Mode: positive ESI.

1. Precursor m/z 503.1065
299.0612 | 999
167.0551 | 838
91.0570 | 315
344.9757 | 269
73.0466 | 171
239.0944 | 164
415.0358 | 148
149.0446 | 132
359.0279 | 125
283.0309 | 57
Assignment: Likely siloxane background ion. Elutes at 6.4 min.

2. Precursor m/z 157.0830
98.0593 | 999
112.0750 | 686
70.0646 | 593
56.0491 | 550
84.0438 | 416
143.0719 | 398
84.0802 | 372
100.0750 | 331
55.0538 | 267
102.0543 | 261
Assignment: Fragments with one fitting formula: 112.0750 C6H10NO+, 102.0543 C4H8NO2+, 100.0750 C5H10NO+, 98.0593 C5H8NO+, 84.0802 C5H10N+, 84.0438 C4H6NO+. Commonly read as 84.0802 (lysine or pipecolate immonium), 84.0438 (glutamate or glutamine fragment), though other structures fit. Formula: undetermined. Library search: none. Elutes at 6.4 min.

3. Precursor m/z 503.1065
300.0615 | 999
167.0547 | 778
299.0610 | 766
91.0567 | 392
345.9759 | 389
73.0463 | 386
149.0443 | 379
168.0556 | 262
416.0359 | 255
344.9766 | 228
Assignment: Likely siloxane background ion. Elutes at 6.4 min.

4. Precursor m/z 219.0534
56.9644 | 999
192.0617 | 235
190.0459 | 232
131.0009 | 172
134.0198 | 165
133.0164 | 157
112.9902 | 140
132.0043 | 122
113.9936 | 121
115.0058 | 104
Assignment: Reads as calcium adduct ion (CaC7H15O5+). This scan alone may not settle the call. Elutes at 6.4 min.

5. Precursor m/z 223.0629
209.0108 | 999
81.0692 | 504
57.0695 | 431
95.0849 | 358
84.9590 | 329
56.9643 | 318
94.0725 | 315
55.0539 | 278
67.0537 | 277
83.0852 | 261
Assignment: Fragments with one fitting formula: 95.0849 C7H11+, 83.0852 C6H11+, 81.0692 C6H9+, 67.0537 C5H7+, 57.0695 C4H9+, 55.0539 C4H7+. Formula: undetermined. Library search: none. Elutes at 6.4 min.

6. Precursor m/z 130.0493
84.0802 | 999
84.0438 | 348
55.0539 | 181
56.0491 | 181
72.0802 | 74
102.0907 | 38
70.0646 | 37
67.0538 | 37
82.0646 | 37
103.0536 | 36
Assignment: C5H8NO3+; most likely C5H7NO3 as [M+H]+. No structure assigned. Some main peaks are unassigned, so the spectrum may be mixed. Elutes at 6.4 min.

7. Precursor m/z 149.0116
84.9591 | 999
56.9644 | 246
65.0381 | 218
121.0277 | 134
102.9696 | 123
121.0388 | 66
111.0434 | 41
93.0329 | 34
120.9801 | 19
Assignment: Precursor loses C2H6O to 102.9696. Formula: undetermined. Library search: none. Elutes at 6.4 min.

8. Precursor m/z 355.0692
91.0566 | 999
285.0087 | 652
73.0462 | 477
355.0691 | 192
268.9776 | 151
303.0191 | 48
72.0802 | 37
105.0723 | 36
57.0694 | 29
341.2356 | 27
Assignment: Likely siloxane background ion. Elutes at 6.4 min.

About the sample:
Source: Homo sapiens
Instrument: Orbitrap Fusion Lumos
This injection: material: plasma (NIST RM 8231 suite); method: C18 HSS T3, positive mode; extract: cold ethanol protein precipitation; group: suite 2 material C
Title: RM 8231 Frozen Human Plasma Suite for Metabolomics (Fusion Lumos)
